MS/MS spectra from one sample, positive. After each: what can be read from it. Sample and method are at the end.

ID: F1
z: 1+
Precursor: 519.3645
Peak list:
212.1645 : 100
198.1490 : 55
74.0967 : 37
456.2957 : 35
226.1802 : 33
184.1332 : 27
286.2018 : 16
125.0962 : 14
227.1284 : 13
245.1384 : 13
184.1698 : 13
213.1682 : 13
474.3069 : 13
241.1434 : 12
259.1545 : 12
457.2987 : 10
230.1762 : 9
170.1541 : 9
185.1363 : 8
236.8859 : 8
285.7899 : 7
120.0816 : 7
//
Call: Ion formula probably C26H51N2O8+. It comes off at 4.1 min.
Peaks: 74.0967 = C4H12N+; 120.0816 = C8H10N+; 125.0962 = C8H13O+; 170.1541 = C10H20NO+; 184.1332 = C10H18NO2+; 184.1698 = C11H22NO+; 198.1490 = C11H20NO2+; 212.1645 = C12H22NO2+; 226.1802 = C13H24NO2+; 227.1284 = C12H19O4+; 230.1762 = C12H24NO3+; 241.1434 = C13H21O4+; 245.1384 = C12H21O5+; 259.1545 = C13H23O5+; 286.2018 = C15H28NO4+; 456.2957 = C24H42NO7+ (C2H9NO lost); 474.3069 = C24H44NO8+ (C2H7N lost)

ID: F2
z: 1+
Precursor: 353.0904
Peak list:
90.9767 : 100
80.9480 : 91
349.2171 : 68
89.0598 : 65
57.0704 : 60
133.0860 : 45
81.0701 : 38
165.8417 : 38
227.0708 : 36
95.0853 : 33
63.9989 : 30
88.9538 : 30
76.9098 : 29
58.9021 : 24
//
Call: Ion formula probably C17H18KN2O4+. This ion alone may not settle the call. It comes off at 4.2 min.

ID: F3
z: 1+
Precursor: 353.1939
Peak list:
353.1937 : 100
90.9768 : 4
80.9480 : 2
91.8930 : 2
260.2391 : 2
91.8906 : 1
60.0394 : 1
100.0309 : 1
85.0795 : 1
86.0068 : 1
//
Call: Ion formula C17H30NaO6+; adduct and structure open. This ion alone may not settle the call. It comes off at 4.2 min.

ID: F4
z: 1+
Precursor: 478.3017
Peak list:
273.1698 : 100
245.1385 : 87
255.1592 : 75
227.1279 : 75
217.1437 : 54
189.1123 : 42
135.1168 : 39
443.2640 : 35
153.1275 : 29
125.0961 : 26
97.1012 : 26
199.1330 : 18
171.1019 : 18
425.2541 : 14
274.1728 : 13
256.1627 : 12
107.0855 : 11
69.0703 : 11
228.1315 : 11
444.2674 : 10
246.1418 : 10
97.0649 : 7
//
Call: Ion formula probably C23H44NO9+. It comes off at 4.2 min.
Peaks: 69.0703 = C5H9+; 97.0649 = C6H9O+; 97.1012 = C7H13+; 107.0855 = C8H11+; 125.0961 = C8H13O+; 135.1168 = C10H15+; 153.1275 = C10H17O+; 171.1019 = C9H15O3+; 189.1123 = C9H17O4+; 199.1330 = C11H19O3+; 217.1437 = C11H21O4+; 227.1279 = C12H19O4+; 245.1385 = C12H21O5+; 255.1592 = C14H23O4+; 273.1698 = C14H25O5+; 425.2541 = C23H37O7+ (2 H2O + NH3 lost); 443.2640 = C23H39O8+ (H2O + NH3 lost)

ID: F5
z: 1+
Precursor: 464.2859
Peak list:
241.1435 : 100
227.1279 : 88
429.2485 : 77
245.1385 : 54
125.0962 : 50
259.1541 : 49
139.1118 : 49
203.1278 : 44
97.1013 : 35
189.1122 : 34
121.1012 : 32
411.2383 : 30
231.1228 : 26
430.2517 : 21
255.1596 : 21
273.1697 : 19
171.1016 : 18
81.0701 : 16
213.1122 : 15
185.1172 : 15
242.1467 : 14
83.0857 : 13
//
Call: Ion formula probably C22H42NO9+. It comes off at 4.0 min.
Peaks: 81.0701 = C6H9+; 83.0857 = C6H11+; 97.1013 = C7H13+; 121.1012 = C9H13+; 125.0962 = C8H13O+; 139.1118 = C9H15O+; 171.1016 = C9H15O3+; 185.1172 = C10H17O3+; 189.1122 = C9H17O4+; 203.1278 = C10H19O4+; 213.1122 = C11H17O4+; 227.1279 = C12H19O4+; 231.1228 = C11H19O5+; 241.1435 = C13H21O4+; 245.1385 = C12H21O5+; 255.1596 = C14H23O4+; 259.1541 = C13H23O5+; 273.1697 = C14H25O5+; 411.2383 = C22H35O7+ (2 H2O + NH3 lost); 429.2485 = C22H37O8+ (H2O + NH3 lost)

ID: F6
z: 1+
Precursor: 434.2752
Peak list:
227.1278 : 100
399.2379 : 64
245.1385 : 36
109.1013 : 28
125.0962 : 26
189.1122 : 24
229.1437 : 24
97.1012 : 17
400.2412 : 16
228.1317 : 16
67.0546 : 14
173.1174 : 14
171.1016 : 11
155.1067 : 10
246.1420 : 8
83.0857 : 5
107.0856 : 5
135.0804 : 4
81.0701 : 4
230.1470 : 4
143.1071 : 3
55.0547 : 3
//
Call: C21H40NO8+; most likely C21H36O8 as [M+NH4]+. No structure assigned. It comes off at 4.2 min.
Peaks: 67.0546 = C5H7+; 81.0701 = C6H9+; 83.0857 = C6H11+; 97.1012 = C7H13+; 107.0856 = C8H11+; 109.1013 = C8H13+; 125.0962 = C8H13O+; 135.0804 = C9H11O+; 155.1067 = C9H15O2+; 171.1016 = C9H15O3+; 173.1174 = C9H17O3+; 189.1122 = C9H17O4+; 227.1278 = C12H19O4+; 229.1437 = C12H21O4+; 245.1385 = C12H21O5+; 399.2379 = C21H35O7+ (H2O + NH3 lost)

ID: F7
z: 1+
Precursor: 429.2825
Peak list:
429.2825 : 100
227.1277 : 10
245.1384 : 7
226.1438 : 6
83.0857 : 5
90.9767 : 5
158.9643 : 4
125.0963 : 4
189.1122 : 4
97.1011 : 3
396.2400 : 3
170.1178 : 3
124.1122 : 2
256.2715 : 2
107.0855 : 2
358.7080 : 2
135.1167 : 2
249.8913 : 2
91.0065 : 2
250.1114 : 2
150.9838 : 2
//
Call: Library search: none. No formula scored well. By mass alone: 170.1178 C9H16NO2+, 135.1167 C10H15+, 125.0963 C8H13O+, 124.1122 C8H14N+, 107.0855 C8H11+, 97.1011 C7H13+, 83.0857 C6H11+. It comes off at 4.1 min.

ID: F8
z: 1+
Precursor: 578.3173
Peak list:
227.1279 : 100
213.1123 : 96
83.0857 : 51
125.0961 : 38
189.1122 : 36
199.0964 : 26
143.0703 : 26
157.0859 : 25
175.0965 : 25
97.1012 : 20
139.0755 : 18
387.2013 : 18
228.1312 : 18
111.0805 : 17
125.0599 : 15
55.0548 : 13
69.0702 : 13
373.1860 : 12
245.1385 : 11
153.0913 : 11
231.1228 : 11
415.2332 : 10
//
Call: Ion formula probably C27H48NO12+. It comes off at 4.2 min.
Peaks: 55.0548 = C4H7+; 69.0702 = C5H9+; 83.0857 = C6H11+; 97.1012 = C7H13+; 111.0805 = C7H11O+; 125.0599 = C7H9O2+; 125.0961 = C8H13O+; 139.0755 = C8H11O2+; 143.0703 = C7H11O3+; 153.0913 = C9H13O2+; 157.0859 = C8H13O3+; 175.0965 = C8H15O4+; 189.1122 = C9H17O4+; 199.0964 = C10H15O4+; 213.1123 = C11H17O4+; 227.1279 = C12H19O4+; 231.1228 = C11H19O5+; 245.1385 = C12H21O5+; 373.1860 = C18H29O8+; 387.2013 = C19H31O8+; 415.2332 = C21H35O8+

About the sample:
Species: Homo sapiens
Acquired on: Q Exactive
Sample: material: human milk
Tags: Human milk, Breastmilk
